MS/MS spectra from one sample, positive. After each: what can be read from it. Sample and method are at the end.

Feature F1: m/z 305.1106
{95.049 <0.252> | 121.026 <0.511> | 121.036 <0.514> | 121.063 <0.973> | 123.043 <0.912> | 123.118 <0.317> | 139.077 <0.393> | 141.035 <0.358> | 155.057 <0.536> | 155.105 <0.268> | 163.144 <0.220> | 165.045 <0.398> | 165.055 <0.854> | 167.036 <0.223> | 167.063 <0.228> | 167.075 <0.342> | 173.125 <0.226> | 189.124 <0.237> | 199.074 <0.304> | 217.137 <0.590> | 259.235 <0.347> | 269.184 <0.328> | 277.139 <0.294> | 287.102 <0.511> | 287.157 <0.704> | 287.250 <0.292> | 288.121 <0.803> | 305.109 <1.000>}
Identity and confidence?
Precursor loses H2O to 287.102. Small ions: 163.144 C7H19N2O2+, 123.118 C9H15+. Formula: undetermined. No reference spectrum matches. Retention 16.7 min.

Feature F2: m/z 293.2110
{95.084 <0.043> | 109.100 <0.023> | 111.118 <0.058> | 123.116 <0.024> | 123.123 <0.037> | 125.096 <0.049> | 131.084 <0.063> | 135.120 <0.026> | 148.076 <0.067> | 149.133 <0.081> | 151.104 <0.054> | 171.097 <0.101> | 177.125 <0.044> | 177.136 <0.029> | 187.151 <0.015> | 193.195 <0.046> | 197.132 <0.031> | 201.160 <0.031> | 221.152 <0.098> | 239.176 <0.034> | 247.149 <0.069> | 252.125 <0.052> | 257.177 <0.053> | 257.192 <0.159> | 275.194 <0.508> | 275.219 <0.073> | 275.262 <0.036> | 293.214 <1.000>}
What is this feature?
Ion C18H29O3+, likely [M+H]+ of C18H28O3; structure open. Retention 16.6 min.

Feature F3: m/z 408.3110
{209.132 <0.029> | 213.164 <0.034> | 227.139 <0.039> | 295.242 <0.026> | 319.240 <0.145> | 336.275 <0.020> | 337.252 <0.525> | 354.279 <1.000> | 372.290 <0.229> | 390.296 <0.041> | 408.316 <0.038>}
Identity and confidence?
[M+H]+ of C24H41NO4; best candidate, uncertain: CC(CCC(N)=O)C1CCC2C3C(O)CC4CC(O)CCC4(C)C3CC(O)C12C. Class: Steroids and steroid derivatives. Confidence 0.56. Retention 16.7 min.
Candidates for C24H41NO4 [M+H]+, with the chance of each: 0.56 CC(CCC(N)=O)C1CCC2C3C(O)CC4CC(O)CCC4(C)C3CC(O)C12C; 0.06 CC(CCC(=O)O)C1CCC2C3C(O)CC4CC(N)CCC4(C)C3CC(O)C12C; 0.38 other
Fragment ions: 372.290 = C24H38NO2+ (2 H2O lost); 354.279 = C24H36NO+ (3 H2O lost); 337.252 = C24H33O+ (H9NO3 lost); 319.240 = C24H31+ (H11NO4 lost)

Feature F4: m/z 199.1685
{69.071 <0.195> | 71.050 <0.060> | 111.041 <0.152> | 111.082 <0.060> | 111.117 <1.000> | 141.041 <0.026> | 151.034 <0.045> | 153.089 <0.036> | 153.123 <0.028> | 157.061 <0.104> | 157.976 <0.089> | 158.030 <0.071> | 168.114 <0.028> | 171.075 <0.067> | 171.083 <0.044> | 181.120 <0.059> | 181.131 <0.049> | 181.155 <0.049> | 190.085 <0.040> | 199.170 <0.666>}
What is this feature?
Ion C12H23O2+, likely [M+H]+ of C12H22O2; structure open. A better scan would help confirm this. Confidence 0.72. Retention 16.7 min.
Candidates, with the chance of each: 0.11 1-Octen-3-yl butyrate, C=CC(CCCCC)OC(=O)CCC as [M+H]+; 0.03 CC(C)C(=O)OCC(C)(C)C(O)C(C)C as [M+H-H2O]+; 0.86 other
Fragment ions: 199.170 = precursor; 111.117 = C8H15+ (C4H8O2 lost); 111.082 = C7H11O+ (C5H12O lost); 71.050 = C4H7O+

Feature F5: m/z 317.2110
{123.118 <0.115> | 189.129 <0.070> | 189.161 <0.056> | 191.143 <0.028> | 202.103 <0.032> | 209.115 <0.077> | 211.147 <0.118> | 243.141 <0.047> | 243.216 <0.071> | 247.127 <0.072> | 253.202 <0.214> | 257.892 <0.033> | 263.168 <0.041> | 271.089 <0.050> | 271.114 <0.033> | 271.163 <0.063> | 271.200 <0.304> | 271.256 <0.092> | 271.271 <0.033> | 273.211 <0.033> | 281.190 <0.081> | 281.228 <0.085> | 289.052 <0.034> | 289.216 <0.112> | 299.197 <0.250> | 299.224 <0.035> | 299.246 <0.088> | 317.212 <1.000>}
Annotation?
Ion formula C20H29O3+; adduct and structure open. Retention 16.7 min.

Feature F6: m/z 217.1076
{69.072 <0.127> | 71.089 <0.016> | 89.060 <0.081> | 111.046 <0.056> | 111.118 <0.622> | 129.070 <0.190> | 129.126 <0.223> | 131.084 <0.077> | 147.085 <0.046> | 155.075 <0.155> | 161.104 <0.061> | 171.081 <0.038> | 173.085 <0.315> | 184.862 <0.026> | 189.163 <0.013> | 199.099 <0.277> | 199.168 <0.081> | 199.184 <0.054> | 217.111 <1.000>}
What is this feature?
Small ions: 89.060 C4H9O2+. Formula: undetermined. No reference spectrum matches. Retention 16.7 min.

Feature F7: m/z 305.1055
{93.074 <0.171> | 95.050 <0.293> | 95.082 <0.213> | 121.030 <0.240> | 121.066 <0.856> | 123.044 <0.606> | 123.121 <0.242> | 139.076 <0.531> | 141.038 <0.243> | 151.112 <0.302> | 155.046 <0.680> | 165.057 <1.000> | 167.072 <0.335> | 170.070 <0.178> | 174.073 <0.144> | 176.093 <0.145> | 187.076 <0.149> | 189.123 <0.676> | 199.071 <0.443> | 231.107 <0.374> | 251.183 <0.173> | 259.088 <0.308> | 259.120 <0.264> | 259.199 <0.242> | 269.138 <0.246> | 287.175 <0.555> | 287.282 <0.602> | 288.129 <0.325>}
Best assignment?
Precursor loses C2H2O3 to 231.107. Small ions: 121.066 C8H9O+. Formula: undetermined. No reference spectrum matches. Retention 16.7 min.

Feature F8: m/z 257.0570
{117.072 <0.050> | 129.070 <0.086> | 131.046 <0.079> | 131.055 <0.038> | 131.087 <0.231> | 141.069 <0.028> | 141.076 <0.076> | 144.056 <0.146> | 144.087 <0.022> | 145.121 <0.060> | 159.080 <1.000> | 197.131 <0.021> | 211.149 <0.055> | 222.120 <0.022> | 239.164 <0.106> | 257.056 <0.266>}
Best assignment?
Precursor loses H3PO4 to 159.080. Formula candidates: C11H14O5P+ 0.61. The first would be C11H13O5P as [M+H]+. If C11H14O5P+: fragments: 159.080 C11H11O+, 131.087 C10H11+, 129.070 C10H9+. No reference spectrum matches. Retention 16.8 min.

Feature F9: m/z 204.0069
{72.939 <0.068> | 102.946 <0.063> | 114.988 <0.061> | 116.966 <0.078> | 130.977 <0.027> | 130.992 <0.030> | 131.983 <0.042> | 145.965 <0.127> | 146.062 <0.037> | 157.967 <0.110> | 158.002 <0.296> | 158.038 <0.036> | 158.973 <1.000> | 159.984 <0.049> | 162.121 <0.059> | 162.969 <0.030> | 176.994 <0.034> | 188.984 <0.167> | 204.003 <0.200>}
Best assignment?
Reads as inorganic or metal-containing ion. Confidence 0.80. Retention 16.8 min.

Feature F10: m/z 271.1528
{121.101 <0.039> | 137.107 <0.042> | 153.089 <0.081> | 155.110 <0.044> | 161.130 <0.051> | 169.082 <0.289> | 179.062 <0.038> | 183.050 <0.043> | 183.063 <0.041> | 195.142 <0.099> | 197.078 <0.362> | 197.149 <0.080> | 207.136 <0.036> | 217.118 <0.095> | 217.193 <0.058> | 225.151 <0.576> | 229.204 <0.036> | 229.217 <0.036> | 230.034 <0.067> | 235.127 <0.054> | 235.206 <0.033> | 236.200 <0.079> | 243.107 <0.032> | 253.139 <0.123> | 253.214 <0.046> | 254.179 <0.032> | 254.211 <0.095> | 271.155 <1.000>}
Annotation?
Tentative composition C14H23O5+. Retention 16.6 min.

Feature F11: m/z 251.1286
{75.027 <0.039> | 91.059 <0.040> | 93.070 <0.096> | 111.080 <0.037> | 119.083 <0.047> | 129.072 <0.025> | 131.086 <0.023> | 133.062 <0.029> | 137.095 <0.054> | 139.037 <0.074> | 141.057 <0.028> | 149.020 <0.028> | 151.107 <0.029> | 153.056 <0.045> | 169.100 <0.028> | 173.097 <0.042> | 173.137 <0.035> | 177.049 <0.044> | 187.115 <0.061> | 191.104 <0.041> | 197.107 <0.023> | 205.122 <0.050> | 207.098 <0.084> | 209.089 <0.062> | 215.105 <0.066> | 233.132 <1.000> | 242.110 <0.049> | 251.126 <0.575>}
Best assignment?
Ion formula C14H19O4+; adduct and structure open. A better scan would help confirm this. Much of the strong signal is not assigned to this ion. Retention 16.6 min.

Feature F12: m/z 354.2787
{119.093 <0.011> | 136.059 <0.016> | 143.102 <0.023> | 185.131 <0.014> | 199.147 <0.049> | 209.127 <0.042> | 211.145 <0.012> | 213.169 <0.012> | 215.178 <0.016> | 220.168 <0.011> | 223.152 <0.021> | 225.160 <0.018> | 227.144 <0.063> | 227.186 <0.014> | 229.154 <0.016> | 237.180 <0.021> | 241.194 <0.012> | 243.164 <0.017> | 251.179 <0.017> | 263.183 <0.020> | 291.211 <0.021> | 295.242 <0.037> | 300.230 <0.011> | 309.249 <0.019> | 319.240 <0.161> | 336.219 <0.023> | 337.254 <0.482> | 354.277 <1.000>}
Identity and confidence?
Ion C24H36NO+, likely [M+H-2H2O]+ of C24H39NO3; structure open. Class: Steroids and steroid derivatives. A better scan would help confirm this. Confidence 0.72. Retention 16.7 min.
Candidates for C24H39NO3 [M+H-2H2O]+, with the chance of each: 0.17 CC(CCC(N)=O)C1CCC2=C3CCC4CC(O)CCC4(C)C3CC(O)C21C; 0.07 CC(CCC(N)=O)C1CCC2C3C(=O)CC4CC(O)CCC4(C)C3CCC12C; 0.76 other
Fragment ions: 354.277 = precursor; 337.254 = C24H33O+ (NH3 lost); 319.240 = C24H31+ (H2O + NH3 lost); 295.242 = C22H31+ (C2H5NO lost); 291.211 = C22H27+ (C2H9NO lost); 227.144 = C16H19O+; 199.147 = C15H19+

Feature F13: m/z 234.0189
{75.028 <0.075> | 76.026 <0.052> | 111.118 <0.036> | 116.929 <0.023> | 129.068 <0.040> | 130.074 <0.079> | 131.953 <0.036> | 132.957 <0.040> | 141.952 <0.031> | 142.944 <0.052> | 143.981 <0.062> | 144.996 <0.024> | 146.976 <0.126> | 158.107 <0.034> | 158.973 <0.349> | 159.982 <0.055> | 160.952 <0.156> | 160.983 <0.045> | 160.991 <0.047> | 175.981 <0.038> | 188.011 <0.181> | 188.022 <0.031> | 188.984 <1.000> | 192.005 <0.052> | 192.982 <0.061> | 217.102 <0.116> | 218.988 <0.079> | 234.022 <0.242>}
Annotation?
Reads as inorganic or metal-containing ion. Confidence 0.80. Retention 16.6 min.

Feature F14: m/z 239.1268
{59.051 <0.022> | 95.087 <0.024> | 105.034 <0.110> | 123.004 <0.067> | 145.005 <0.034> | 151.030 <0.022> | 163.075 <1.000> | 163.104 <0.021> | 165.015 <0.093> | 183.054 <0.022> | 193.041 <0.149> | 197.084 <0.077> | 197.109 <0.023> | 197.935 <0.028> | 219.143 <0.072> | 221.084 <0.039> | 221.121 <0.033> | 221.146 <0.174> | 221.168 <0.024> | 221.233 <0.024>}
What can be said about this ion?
Tentative composition C13H19O4+. Confidence 0.82. Retention 16.6 min.
Fragment ions: 163.075 = C10H11O2+ (C3H8O2 lost); 105.034 = C7H5O+

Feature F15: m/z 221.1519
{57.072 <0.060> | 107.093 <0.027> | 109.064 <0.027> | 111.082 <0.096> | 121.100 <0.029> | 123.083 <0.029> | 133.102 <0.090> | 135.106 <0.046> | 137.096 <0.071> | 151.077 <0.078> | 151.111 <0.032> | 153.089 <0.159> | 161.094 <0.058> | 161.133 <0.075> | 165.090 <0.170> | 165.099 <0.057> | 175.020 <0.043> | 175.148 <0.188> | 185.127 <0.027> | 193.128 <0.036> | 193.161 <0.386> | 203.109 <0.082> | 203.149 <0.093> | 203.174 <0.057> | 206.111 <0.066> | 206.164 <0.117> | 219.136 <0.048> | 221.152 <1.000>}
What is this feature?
Ion formula C14H21O2+; adduct and structure open. A better scan would help confirm this. Retention 16.6 min.

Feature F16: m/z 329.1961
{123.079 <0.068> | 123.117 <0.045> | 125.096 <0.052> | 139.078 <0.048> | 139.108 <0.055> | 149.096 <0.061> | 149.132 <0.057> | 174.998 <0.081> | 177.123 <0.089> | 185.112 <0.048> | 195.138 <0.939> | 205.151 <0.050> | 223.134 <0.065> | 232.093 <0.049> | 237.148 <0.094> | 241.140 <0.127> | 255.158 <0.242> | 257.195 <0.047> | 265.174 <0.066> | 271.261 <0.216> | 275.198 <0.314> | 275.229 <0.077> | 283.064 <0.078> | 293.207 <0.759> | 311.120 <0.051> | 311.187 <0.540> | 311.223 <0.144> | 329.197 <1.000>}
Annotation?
Tentative composition C17H29O6+. The call may need more than this one scan. Confidence 0.65. Retention 16.7 min.
Fragment ions: 329.197 = precursor; 311.187 = C17H27O5+ (H2O lost); 255.158 = C14H23O4+ (C3H6O2 lost); 237.148 = C14H21O3+ (C3H8O3 lost); 223.134 = C13H19O3+; 195.138 = C12H19O2+; 149.132 = C11H17+; 149.096 = C10H13O+; 125.096 = C8H13O+; 123.117 = C9H15+

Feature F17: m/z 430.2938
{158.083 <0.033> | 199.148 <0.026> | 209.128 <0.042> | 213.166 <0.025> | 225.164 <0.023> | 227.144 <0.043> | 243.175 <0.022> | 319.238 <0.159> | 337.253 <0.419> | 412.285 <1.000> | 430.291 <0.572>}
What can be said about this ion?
[M+H-2H2O]+ of C26H43NO6, probably glycocholic acid, CC(CCC(=O)NCC(=O)O)C1CCC2C3C(O)CC4CC(O)CCC4(C)C3CC(O)C12C. Class: Steroids and steroid derivatives. Confidence 0.87. Retention 16.6 min.
Candidates for C26H43NO6 [M+H-2H2O]+, with the chance of each: 0.87 glycocholic acid, CC(CCC(=O)NCC(=O)O)C1CCC2C3C(O)CC4CC(O)CCC4(C)C3CC(O)C12C; 0.13 other
Fragment ions: 430.291 = precursor; 412.285 = C26H38NO3+ (H2O lost); 337.253 = C24H33O+ (C2H7NO3 lost); 227.144 = C16H19O+

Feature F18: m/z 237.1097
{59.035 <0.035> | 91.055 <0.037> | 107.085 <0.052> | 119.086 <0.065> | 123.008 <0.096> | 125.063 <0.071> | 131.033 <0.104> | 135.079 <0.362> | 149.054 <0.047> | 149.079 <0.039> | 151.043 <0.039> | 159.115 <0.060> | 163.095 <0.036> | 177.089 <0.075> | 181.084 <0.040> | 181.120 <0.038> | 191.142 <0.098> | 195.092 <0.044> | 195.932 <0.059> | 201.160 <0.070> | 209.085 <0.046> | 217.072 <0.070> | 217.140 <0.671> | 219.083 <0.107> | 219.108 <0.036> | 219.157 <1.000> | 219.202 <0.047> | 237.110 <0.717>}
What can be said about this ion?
Tentative composition C13H17O4+. The call may need more than this one scan. Retention 16.6 min.

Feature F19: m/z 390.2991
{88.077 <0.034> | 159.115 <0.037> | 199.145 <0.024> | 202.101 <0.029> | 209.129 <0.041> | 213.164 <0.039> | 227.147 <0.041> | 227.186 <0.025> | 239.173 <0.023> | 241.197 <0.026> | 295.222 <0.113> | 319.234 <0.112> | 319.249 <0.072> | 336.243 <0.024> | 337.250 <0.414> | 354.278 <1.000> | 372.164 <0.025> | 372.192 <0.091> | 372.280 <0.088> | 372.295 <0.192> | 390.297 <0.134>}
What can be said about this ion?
Tentative composition C24H40NO3+. Another ion of the same compound would help confirm this. Confidence 0.65. Retention 16.7 min.
Fragment ions: 390.297 = precursor; 354.278 = C24H36NO+ (2 H2O lost); 337.250 = C24H33O+ (2 H2O + NH3 lost)

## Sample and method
Acquired on: TripleTOF 5600
Preparation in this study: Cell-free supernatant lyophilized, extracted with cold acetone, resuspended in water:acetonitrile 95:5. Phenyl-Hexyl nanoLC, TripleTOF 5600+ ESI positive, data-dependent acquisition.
Study design: Aspergillus sydowii was grown at optimal (1 M) and saturated (5.13 M) NaCl to study the metabolome under hypersaline stress. Culture supernatants were compared with their matching salt media controls without the fungus.
Run type: pooled QC
Method: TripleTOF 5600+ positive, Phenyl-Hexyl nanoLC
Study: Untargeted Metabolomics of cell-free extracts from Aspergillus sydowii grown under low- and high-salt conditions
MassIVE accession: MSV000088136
